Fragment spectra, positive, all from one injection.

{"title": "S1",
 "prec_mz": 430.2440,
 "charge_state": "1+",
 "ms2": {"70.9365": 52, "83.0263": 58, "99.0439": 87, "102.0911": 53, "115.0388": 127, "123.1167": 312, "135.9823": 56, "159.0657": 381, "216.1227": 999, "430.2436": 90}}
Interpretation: [M+H]+ of C21H35NO8, probably COC(=O)CCC(=O)OCCN1C(C)(C)CC(OC(=O)CCC(=O)OC)CC1(C)C. RT = 186 s.
Structure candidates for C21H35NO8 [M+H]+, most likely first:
- COC(=O)CCC(=O)OCCN1C(C)(C)CC(OC(=O)CCC(=O)OC)CC1(C)C, p=77%
- not listed, p=23%
Peak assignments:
- 99.0439: C5H7O2+
- 102.0911: C5H12NO+
- 115.0388: C5H7O3+ from *C(=O)CCC(=O)OC
- 123.1167: C9H15+
- 159.0657: C7H11O4+ from *CCOC(=O)CCC(=O)OC
- 216.1227: C10H18NO4+
- 430.2436: C21H36NO8+ (precursor)

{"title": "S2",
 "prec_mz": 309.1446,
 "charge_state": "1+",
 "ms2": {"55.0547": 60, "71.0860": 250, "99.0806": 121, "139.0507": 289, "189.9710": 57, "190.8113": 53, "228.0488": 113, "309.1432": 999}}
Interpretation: Likely formula C15H20N2O5 ([M+H]+, ion C15H21N2O5+). A better scan would help confirm this. RT = 186 s.
Peak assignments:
- 55.0547: C4H7+
- 71.0860: C5H11+
- 99.0806: C6H11O+
- 139.0507: C6H7N2O2+
- 309.1432: C15H21N2O5+ (precursor)

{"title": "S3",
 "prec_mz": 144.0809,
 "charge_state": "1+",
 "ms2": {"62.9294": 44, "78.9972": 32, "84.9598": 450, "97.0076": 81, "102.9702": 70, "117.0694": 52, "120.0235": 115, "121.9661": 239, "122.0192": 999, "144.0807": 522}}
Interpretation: Best ion formula, uncertain: C10H10N+. The call may need more than this one scan. Much of the strong signal is not assigned to this ion. RT = 189 s

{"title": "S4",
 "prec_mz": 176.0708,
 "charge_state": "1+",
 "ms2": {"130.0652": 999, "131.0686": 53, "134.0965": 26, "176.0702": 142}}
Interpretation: [M+H]+ of C10H9NO2, probably Indole-3-acetic acid, O=C(O)Cc1c[nH]c2ccccc12. RT = 190 s.
Structure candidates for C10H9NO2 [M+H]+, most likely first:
- Indole-3-acetic acid, O=C(O)Cc1c[nH]c2ccccc12, p=77%
- not listed, p=23%
Peak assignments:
- 130.0652: C9H8N+ indolylmethyl (quinolinium)
- 176.0702: C10H10NO2+ (precursor)

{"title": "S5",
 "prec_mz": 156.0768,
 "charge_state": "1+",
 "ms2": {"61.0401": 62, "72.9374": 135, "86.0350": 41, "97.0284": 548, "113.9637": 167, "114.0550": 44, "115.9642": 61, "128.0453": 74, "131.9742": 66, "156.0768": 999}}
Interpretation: Likely formula C6H9N3O2 ([M+H]+, ion C6H10N3O2+). RT = 195 s.
Structure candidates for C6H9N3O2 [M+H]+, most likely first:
- 5-ethyl-2-imino-1,3-diazinane-4,6-dione, CCC1C(=O)NC(=N)NC1=O, p=34%
- 2-amino-3,5,6,7a-tetrahydrofuro[2,3-d]pyrimidin-4-ol, NC1=NC2OCCC2=C(O)N1, p=4%
- not listed, p=62%
Peak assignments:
- 97.0284: C5H5O2+ loss of CH5N3
- 114.0550: C5H8NO2+ loss of CH2N2
- 128.0453: C4H6N3O2+ loss of C2H4
- 156.0768: C6H10N3O2+ (precursor)

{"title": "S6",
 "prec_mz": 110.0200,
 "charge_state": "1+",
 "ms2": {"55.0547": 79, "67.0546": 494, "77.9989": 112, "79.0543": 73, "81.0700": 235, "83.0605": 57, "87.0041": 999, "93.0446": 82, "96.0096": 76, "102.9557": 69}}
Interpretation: Reads as magnesium adduct ion (MgC2H4N3O+). A better scan would help confirm this. RT = 197 s

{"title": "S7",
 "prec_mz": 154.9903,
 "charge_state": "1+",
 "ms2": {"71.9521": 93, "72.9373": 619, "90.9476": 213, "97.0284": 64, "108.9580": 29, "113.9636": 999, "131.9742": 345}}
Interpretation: Likely inorganic or metal-containing ion. RT = 198 s

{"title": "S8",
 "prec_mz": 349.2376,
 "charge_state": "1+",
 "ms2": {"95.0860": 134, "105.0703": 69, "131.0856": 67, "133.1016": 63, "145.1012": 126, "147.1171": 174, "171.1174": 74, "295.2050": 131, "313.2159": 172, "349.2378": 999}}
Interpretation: Tentatively Alfadolone, CC12CC(=O)C3C(CCC4CC(O)CCC43C)C1CCC2C(=O)CO (C21H32O4, [M+H]+). Class: Steroids and steroid derivatives. RT = 198 s.
Structure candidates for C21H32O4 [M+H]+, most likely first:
- Alfadolone, CC12CC(=O)C3C(CCC4CC(O)CCC43C)C1CCC2C(=O)CO, p=54%
- CC(=O)C1(O)CCC2C3CCC4CC(O)CCC4(C)C3C(=O)CC21C, p=8%
- not listed, p=38%
Peak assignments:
- 95.0860: C7H11+
- 105.0703: C8H9+
- 131.0856: C10H11+
- 133.1016: C10H13+
- 145.1012: C11H13+
- 147.1171: C11H15+
- 171.1174: C13H15+
- 295.2050: C21H27O+ loss of 3 H2O
- 313.2159: C21H29O2+ loss of 2 H2O
- 349.2378: C21H33O4+ (precursor)

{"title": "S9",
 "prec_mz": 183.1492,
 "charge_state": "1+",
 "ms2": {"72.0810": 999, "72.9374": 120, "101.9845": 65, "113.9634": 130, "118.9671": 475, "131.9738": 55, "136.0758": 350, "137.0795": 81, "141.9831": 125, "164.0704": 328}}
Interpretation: The ion is C10H19N2O+. Much of the strong signal is not assigned to this ion. RT = 199 s

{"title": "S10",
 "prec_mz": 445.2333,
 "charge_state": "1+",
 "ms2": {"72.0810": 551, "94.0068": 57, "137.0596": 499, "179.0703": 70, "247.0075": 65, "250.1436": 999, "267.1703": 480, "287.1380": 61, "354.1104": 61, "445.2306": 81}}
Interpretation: Tentatively JBIR-94, COc1cc(CCC(=O)NCCCCNC(=O)CCc2ccc(O)c(OC)c2)ccc1O (C24H32N2O6, [M+H]+). RT = 201 s.
Structure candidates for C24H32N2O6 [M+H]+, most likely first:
- JBIR-94, COc1cc(CCC(=O)NCCCCNC(=O)CCc2ccc(O)c(OC)c2)ccc1O, p=69%
- not listed, p=31%
Peak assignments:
- 72.0810: C4H10N+
- 137.0596: C8H9O2+
- 179.0703: C10H11O3+
- 250.1436: C14H20NO3+
- 267.1703: C14H23N2O3+
- 287.1380: C16H19N2O3+
- 445.2306: C24H33N2O6+ (precursor)

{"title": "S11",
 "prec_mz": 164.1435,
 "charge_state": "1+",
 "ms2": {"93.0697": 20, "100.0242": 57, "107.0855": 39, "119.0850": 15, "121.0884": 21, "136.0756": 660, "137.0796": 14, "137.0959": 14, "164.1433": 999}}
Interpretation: The ion is C11H18N+. RT = 205 s

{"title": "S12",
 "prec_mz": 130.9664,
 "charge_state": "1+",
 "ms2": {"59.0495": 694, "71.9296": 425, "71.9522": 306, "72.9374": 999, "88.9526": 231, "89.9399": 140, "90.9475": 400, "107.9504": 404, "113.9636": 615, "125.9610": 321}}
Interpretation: Likely inorganic or metal-containing ion. RT = 207 s

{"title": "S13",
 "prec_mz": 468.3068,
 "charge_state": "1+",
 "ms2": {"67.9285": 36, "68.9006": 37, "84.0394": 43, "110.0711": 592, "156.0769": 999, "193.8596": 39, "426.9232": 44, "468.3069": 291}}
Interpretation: Best ion formula, uncertain: C24H42N3O6+. RT = 214 s.
Structure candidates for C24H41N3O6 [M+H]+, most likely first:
- CCCCCCCCC1OOC(CCCCCCCC(=O)NC(Cc2cnc[nH]2)C(=O)O)O1 (in silico), p=11%
- not listed, p=89%
Peak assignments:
- 110.0711: C5H8N3+
- 156.0769: C6H10N3O2+
- 468.3069: C24H42N3O6+ (precursor)

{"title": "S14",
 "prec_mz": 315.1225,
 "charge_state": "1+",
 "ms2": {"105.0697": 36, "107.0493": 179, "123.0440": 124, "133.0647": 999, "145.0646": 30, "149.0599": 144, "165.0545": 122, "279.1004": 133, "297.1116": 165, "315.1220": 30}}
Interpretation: [M+H]+ of C18H18O5; a weak lead is 6-Hydroxyenterolactone, O=C1OCC(Cc2cccc(O)c2)C1Cc1cc(O)ccc1O or something close to it. RT = 214 s.
Structure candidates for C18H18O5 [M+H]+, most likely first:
- 5-Hydroxyenterolactone, O=C1OCC(Cc2cccc(O)c2)C1Cc1cc(O)cc(O)c1, p=26%
- 4'-Hydroxyenterolactone, O=C1OCC(Cc2ccc(O)c(O)c2)C1Cc1cccc(O)c1, p=10%
- 4-Hydroxyenterolactone, O=C1OCC(Cc2cccc(O)c2)C1Cc1ccc(O)c(O)c1, p=8%
- 6'-Hydroxyenterolactone, O=C1OCC(Cc2cc(O)ccc2O)C1Cc1cccc(O)c1, p=4%
- 6-Hydroxyenterolactone, O=C1OCC(Cc2cccc(O)c2)C1Cc1cc(O)ccc1O, p=4%
- not listed, p=48%
Peak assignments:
- 107.0493: C7H7O+
- 123.0440: C7H7O2+
- 133.0647: C9H9O+
- 149.0599: C9H9O2+
- 165.0545: C9H9O3+
- 279.1004: C18H15O3+ loss of 2 H2O
- 297.1116: C18H17O4+ loss of H2O
- 315.1220: C18H19O5+ (precursor)

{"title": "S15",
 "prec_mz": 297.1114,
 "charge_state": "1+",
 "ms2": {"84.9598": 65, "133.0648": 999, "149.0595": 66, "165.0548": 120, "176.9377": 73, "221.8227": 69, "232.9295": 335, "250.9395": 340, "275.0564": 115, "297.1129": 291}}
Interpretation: The ion is C18H17O4+. A better scan would help confirm this. RT = 217 s.
Structure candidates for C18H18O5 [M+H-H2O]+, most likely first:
- 7-Hydroxyenterolactone, O=C1OCC(Cc2cccc(O)c2)C1C(O)c1cccc(O)c1, p=6%
- 5-Hydroxyenterolactone, O=C1OCC(Cc2cccc(O)c2)C1Cc1cc(O)cc(O)c1, p=5%
- not listed, p=89%
Peak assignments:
- 133.0648: C9H9O+
- 149.0595: C9H9O2+
- 165.0548: C9H9O3+
- 297.1129: C18H17O4+ (precursor)

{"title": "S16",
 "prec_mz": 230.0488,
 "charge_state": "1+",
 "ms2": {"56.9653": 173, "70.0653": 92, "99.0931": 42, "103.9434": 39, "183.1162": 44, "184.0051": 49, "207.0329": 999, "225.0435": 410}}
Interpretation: Likely siloxane background ion. RT = 218 s

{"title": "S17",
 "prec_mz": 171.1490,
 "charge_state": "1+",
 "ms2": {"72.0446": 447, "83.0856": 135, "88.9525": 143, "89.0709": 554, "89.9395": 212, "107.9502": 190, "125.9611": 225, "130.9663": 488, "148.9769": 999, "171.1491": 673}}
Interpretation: Best ion formula, uncertain: C9H19N2O+. Much of the strong signal is not assigned to this ion. RT = 218 s

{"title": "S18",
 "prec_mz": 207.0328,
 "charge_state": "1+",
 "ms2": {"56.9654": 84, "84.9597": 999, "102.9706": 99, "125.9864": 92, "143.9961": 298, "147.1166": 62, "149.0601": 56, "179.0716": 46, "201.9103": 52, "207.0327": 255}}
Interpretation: Likely inorganic or metal-containing ion. RT = 219 s

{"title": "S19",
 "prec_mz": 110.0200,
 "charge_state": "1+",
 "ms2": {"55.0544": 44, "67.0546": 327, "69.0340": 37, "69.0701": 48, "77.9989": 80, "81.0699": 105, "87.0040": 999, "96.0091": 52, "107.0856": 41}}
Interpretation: Reads as magnesium adduct ion (MgC2H4N3O+). A better scan would help confirm this. RT = 220 s

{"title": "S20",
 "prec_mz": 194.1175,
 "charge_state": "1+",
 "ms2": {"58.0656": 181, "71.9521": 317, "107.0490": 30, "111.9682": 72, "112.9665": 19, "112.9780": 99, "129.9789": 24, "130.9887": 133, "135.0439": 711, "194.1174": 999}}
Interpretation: Likely formula C11H16NO2 ([M]+, ion C11H16NO2+). RT = 225 s.
Structure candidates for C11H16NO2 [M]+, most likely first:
- (4-carboxyphenyl)methyl-trimethylazanium, C[N+](C)(C)Cc1ccc(C(=O)O)cc1, p=48%
- (3-carboxyphenyl)methyl-trimethylazanium, C[N+](C)(C)Cc1cccc(C(=O)O)c1, p=3%
- not listed, p=49%
Peak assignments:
- 58.0656: C3H8N+
- 107.0490: C7H7O+ loss of C4H9NO
- 135.0439: C8H7O2+ loss of C3H9N
- 194.1174: C11H16NO2+ (precursor)

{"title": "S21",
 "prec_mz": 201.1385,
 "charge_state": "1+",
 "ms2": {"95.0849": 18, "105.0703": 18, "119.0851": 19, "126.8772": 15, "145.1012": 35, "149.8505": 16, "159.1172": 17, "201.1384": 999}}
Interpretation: Likely formula C13H16N2 ([M+H]+, ion C13H17N2+). RT = 225 s.
Peak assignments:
- 95.0849: C7H11+
- 105.0703: C8H9+ loss of C5H8N2
- 119.0851: C9H11+ loss of C4H6N2
- 145.1012: C11H13+ loss of C2H4N2
- 159.1172: C12H15+ loss of CH2N2
- 201.1384: C13H17N2+ (precursor)

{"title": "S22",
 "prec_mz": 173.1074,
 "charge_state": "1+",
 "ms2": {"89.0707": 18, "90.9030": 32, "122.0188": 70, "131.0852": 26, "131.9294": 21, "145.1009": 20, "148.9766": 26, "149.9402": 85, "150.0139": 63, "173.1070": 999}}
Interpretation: Likely inorganic or metal-containing ion. A better scan would help confirm this. RT = 225 s

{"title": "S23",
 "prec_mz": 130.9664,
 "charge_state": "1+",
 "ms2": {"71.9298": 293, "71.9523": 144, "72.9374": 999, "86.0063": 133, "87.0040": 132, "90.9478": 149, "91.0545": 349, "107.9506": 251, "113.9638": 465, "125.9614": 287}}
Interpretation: Likely inorganic or metal-containing ion. RT = 229 s

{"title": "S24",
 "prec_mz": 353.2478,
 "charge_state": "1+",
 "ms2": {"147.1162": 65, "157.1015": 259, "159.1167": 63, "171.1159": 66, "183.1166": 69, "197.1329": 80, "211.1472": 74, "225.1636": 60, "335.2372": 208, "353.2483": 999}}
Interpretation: The ion is C24H33O2+. A better scan would help confirm this. RT = 234 s.
Peak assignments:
- 147.1162: C11H15+
- 157.1015: C12H13+
- 159.1167: C12H15+
- 171.1159: C13H15+
- 183.1166: C14H15+
- 197.1329: C15H17+
- 211.1472: C16H19+
- 225.1636: C17H21+
- 335.2372: C24H31O+ loss of H2O
- 353.2483: C24H33O2+ (precursor)

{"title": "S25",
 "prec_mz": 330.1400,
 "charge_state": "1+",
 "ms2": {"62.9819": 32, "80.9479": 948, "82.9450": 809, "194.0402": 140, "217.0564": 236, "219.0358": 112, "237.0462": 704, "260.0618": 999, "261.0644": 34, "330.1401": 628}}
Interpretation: The ion is C12H20N5O6+. This ion alone may not settle the call. Much of the strong signal is not assigned to this ion. RT = 237 s

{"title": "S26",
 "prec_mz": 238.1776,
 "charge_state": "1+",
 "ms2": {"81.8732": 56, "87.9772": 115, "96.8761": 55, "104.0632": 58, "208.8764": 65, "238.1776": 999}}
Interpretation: Best ion formula, uncertain: C12H25NNaO2+. This ion alone may not settle the call. RT = 241 s

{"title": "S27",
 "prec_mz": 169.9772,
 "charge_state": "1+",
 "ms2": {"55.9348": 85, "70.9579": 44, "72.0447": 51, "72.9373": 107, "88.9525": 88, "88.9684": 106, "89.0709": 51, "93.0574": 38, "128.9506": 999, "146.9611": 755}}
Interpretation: Likely inorganic or metal-containing ion. RT = 242 s

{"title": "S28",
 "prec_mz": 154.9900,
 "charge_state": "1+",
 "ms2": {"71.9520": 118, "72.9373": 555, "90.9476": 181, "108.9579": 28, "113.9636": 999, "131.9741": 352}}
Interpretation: Likely inorganic or metal-containing ion. RT = 245 s

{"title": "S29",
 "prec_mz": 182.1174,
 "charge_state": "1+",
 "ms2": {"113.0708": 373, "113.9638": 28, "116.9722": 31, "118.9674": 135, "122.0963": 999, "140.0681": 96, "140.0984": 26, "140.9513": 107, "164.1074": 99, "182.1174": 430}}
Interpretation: Likely formula C10H15NO2 ([M+H]+, ion C10H16NO2+). RT = 246 s.
Peak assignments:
- 122.0963: C8H12N+ loss of C2H4O2
- 164.1074: C10H14NO+ loss of H2O
- 182.1174: C10H16NO2+ (precursor)

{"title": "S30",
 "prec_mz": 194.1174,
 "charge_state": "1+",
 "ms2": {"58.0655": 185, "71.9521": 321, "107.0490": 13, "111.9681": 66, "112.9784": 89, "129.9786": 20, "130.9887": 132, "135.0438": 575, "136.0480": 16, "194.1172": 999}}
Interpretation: Likely formula C11H16NO2 ([M]+, ion C11H16NO2+). RT = 246 s.
Structure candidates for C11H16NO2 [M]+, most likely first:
- (4-carboxyphenyl)methyl-trimethylazanium, C[N+](C)(C)Cc1ccc(C(=O)O)cc1, p=48%
- (3-carboxyphenyl)methyl-trimethylazanium, C[N+](C)(C)Cc1cccc(C(=O)O)c1, p=3%
- not listed, p=49%
Peak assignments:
- 58.0655: C3H8N+
- 135.0438: C8H7O2+ loss of C3H9N
- 194.1172: C11H16NO2+ (precursor)

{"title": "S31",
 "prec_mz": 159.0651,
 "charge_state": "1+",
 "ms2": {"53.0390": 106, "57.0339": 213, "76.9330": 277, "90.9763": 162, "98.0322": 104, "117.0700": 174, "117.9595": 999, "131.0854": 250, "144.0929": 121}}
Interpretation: Best ion formula, uncertain: C7H11O4+. A better scan would help confirm this. RT = 248 s

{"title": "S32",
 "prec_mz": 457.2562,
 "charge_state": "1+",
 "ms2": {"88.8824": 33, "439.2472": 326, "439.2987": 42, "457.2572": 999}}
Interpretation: The ion is C25H38NaO6+. A better scan would help confirm this. RT = 249 s

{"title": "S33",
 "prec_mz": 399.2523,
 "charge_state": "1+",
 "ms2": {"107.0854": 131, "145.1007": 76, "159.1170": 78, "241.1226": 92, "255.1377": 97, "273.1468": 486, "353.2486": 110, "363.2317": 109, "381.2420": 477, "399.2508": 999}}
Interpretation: The ion is C25H35O4+. RT = 250 s.
Peak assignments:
- 107.0854: C8H11+
- 145.1007: C11H13+
- 159.1170: C12H15+
- 241.1226: C16H17O2+
- 255.1377: C17H19O2+
- 363.2317: C25H31O2+ loss of 2 H2O
- 381.2420: C25H33O3+ loss of H2O
- 399.2508: C25H35O4+ (precursor)

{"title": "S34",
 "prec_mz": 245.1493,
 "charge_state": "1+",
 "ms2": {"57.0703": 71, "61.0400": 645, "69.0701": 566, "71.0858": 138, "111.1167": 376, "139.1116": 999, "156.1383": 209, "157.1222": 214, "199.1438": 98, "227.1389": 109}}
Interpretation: Tentatively 2-(carbamoylcarbamoyl)-2-ethyl-3-methylhexanoic acid, CCCC(C)C(CC)(C(=O)O)C(=O)NC(N)=O (C11H20N2O4, [M+H]+). RT = 250 s.
Structure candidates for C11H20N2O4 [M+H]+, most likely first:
- 2-(carbamoylcarbamoyl)-2-ethyl-3-methylhexanoic acid, CCCC(C)C(CC)(C(=O)O)C(=O)NC(N)=O, p=67%
- not listed, p=33%
Peak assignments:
- 57.0703: C4H9+
- 69.0701: C5H9+
- 71.0858: C5H11+
- 111.1167: C8H15+
- 139.1116: C9H15O+
- 156.1383: C9H18NO+ loss of C2H3NO3
- 157.1222: C9H17O2+ loss of C2H4N2O2
- 199.1438: C10H19N2O2+ loss of CH2O2
- 227.1389: C11H19N2O3+ loss of H2O

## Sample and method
Sample origin: Rattus
Mass spectrometer: Q Exactive
Preparation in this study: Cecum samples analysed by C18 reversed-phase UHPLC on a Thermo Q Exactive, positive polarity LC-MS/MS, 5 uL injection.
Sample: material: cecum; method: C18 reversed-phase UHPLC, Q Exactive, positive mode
Dataset: SEED - Rat Cecum
MassIVE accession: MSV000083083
